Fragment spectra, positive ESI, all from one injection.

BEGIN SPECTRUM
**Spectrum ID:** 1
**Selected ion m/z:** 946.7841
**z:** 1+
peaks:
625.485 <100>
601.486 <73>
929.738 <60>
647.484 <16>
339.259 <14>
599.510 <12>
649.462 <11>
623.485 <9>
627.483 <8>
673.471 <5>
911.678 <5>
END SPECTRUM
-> The ion is C61H104NO6+. Likely class: Glycerolipids. A better scan would help confirm this. (p = 0.93). tR 1614 s.
Peak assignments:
- 625.485 = C40H65O5+
- 601.486 = C41H63NO2+•

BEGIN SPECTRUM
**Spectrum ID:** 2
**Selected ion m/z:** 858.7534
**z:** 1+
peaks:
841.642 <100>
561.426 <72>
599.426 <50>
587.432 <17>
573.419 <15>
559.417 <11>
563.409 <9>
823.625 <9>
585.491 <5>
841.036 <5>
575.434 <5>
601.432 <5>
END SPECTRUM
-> The ion is C54H100NO6+. A better scan would help confirm this. Much of the strong signal is not assigned to this ion. tR 1616 s.

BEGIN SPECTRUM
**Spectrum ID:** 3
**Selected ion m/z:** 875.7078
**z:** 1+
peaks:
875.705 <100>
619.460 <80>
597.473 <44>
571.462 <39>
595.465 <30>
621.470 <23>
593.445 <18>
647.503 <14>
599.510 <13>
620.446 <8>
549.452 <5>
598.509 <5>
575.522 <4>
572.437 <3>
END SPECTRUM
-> The ion is C55H96NaO6+. A better scan would help confirm this. Much of the strong signal is not assigned to this ion. tR 1618 s.

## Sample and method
MS platform: LTQ Velos ETD
Preparation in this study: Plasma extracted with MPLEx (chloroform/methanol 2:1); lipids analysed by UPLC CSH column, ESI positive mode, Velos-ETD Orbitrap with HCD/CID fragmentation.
Method: LC-MS/MS lipidomics, positive mode
Run type: pooled QC
Data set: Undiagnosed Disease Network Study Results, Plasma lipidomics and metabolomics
